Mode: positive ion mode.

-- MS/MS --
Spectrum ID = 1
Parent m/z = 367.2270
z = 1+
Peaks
	MZ=255.1292; i=1447
	MZ=283.2962; i=247
	MZ=307.1321; i=205
	MZ=309.1906; i=571
	MZ=310.2844; i=343
	MZ=311.1994; i=10000; id=C21H27O2+ (loss of C3H4O)
	MZ=312.2698; i=834
	MZ=339.3268; i=2451
	MZ=340.3947; i=200
	MZ=349.4110; i=1115
	MZ=353.2253; i=2487
-> Tentative composition C24H31O3+. Eluted at 2679 s.

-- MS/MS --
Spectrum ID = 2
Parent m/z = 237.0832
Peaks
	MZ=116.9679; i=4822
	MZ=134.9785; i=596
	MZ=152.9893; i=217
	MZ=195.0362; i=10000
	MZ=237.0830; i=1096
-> Probably not a sample metabolite as such: calcium adduct ion, CaC8H21O3S+. Eluted at 2681 s.

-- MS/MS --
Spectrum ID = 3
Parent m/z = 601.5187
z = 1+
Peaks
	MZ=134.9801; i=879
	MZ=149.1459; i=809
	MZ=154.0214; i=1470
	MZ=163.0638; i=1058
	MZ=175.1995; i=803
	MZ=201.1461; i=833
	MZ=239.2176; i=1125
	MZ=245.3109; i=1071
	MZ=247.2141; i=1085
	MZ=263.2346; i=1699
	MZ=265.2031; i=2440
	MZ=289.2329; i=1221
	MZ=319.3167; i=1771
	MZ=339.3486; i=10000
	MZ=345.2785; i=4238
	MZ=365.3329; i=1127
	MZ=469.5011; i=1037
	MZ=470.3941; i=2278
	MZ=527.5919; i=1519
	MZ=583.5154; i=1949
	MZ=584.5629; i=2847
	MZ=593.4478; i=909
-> Tentative composition C39H69O4+. This scan alone may not settle the call. Eluted at 2703 s.

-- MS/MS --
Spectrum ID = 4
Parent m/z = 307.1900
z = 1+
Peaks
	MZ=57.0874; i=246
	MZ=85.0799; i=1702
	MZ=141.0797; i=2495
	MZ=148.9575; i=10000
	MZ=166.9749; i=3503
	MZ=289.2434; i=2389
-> The ion is C18H27O4+. This scan alone may not settle the call. Much of the strong signal is not assigned to this ion. Eluted at 2718 s.

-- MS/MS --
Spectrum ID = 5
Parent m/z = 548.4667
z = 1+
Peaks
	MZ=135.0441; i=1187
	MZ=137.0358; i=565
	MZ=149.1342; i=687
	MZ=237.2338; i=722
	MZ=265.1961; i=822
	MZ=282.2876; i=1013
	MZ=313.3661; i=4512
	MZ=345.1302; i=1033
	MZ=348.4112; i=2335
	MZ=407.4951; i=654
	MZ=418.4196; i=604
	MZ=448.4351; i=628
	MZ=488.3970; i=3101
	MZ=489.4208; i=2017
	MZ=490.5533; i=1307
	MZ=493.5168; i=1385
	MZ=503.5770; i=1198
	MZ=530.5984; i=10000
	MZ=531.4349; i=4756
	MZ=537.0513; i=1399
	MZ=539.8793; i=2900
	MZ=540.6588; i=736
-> Tentative composition C34H62NO4+. Much of the strong signal is not assigned to this ion. Eluted at 2697 s.

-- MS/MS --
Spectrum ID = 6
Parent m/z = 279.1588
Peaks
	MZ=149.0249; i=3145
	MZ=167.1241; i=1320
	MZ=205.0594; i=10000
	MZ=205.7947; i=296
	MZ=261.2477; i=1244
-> The ion is C16H23O4+. This scan alone may not settle the call. Much of the strong signal is not assigned to this ion. Eluted at 2698 s.

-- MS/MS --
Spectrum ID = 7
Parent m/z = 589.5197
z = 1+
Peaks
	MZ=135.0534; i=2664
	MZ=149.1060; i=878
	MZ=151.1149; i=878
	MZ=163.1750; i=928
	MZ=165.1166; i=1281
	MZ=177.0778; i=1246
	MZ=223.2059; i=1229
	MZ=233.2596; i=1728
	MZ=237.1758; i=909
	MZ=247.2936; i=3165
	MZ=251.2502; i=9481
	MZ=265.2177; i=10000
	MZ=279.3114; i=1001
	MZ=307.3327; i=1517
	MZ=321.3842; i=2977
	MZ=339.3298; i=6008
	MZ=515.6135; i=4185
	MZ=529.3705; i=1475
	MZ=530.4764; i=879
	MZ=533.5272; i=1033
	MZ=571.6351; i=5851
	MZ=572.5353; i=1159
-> The ion is C38H69O4+. This scan alone may not settle the call. Much of the strong signal is not assigned to this ion. Eluted at 2736 s.

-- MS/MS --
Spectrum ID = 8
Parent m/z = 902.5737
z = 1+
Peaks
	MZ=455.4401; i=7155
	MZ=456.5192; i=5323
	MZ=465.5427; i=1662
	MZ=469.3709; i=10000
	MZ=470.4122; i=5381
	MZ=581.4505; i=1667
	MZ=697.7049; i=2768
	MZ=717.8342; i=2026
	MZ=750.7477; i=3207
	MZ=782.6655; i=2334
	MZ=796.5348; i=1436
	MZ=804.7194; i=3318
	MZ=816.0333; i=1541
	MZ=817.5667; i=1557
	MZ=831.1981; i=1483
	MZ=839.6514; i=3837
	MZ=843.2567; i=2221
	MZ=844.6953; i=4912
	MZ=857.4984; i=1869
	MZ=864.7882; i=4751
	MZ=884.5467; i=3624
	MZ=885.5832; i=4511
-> Tentative composition C47H85NO13P+. This scan alone may not settle the call. Eluted at 2723 s.

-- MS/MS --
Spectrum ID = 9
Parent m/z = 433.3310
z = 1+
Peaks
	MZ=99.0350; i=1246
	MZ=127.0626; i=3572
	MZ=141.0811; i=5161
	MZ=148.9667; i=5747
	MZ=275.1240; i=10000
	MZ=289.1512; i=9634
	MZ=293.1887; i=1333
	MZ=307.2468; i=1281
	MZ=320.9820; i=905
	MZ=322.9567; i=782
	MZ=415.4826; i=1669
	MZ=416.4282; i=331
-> Tentative composition C27H45O4+. This scan alone may not settle the call. Much of the strong signal is not assigned to this ion. Eluted at 2694 s.

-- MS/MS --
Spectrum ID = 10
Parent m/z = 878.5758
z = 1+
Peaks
	MZ=283.0956; i=347
	MZ=286.9597; i=3440
	MZ=522.2425; i=263
	MZ=595.5350; i=428
	MZ=597.3870; i=423
	MZ=692.6813; i=264
	MZ=697.7449; i=698
	MZ=738.4487; i=535
	MZ=739.6599; i=273
	MZ=747.7253; i=320
	MZ=776.6829; i=322
	MZ=791.5411; i=10000; id=C42H80O11P+ (loss of C3H5NO2)
	MZ=792.7521; i=2495
	MZ=793.6425; i=3906
	MZ=819.6548; i=1141
	MZ=820.6064; i=301
	MZ=842.5058; i=279
	MZ=844.2404; i=287
	MZ=855.2499; i=284
	MZ=860.5765; i=1244
	MZ=861.6190; i=1081
	MZ=869.6339; i=504
-> Tentatively the lipid PI 36:3 (C45H81O13P, [M+NH4]+). This ion alone may not settle the call. Eluted at 2716 s.

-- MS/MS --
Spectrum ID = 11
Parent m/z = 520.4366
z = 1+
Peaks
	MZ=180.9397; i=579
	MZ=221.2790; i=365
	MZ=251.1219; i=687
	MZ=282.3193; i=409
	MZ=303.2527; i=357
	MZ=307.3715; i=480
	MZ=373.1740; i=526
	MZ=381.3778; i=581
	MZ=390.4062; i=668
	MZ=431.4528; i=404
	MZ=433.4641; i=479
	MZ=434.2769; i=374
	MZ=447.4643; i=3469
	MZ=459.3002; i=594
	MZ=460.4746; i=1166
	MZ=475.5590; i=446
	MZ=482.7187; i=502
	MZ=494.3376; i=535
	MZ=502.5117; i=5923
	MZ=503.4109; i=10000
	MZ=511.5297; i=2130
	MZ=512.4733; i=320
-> Tentative composition C32H58NO4+. Eluted at 2680 s.

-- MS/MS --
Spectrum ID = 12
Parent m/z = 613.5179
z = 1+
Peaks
	MZ=257.1852; i=566
	MZ=265.3170; i=283
	MZ=269.3127; i=228
	MZ=271.3340; i=261
	MZ=313.3559; i=251
	MZ=321.2258; i=211
	MZ=325.3621; i=2228
	MZ=327.3144; i=2299
	MZ=331.3884; i=282
	MZ=339.3031; i=10000; id=C25H39+
	MZ=356.2185; i=219
	MZ=358.2616; i=258
	MZ=571.4700; i=265
	MZ=595.5268; i=742
	MZ=596.5063; i=758
-> Tentative composition C40H69O4+. Eluted at 2725 s.

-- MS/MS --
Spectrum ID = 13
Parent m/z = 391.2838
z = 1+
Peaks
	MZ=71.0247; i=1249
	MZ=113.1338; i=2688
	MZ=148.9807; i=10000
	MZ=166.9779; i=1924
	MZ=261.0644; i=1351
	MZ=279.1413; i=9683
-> Tentative composition C24H39O4+. This scan alone may not settle the call. Much of the strong signal is not assigned to this ion. Eluted at 2709 s.

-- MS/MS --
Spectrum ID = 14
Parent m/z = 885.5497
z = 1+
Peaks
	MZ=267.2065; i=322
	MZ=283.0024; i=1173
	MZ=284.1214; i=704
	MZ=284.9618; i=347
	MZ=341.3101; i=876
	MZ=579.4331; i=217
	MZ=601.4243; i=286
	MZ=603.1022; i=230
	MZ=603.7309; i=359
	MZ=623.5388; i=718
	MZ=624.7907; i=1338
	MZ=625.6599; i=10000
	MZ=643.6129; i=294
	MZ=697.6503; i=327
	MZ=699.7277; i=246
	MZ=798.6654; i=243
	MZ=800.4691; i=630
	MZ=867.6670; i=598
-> The ion is C47H82O13P+. This scan alone may not settle the call. Much of the strong signal is not assigned to this ion. Eluted at 2731 s.

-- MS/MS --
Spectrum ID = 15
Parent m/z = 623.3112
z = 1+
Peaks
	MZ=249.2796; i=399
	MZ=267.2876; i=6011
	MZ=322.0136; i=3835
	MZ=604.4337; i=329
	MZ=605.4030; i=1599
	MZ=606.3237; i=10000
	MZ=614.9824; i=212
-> Tentative composition C38H43N2O6+. Much of the strong signal is not assigned to this ion. Eluted at 2712 s.

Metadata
Organism: Homo sapiens
MS platform: LTQ Orbitrap Velos
Method: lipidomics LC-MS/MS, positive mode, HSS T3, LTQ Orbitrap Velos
Time: 48 h
Material: primary lung fibroblasts
Treatment: mock infection (no virus)
Dataset: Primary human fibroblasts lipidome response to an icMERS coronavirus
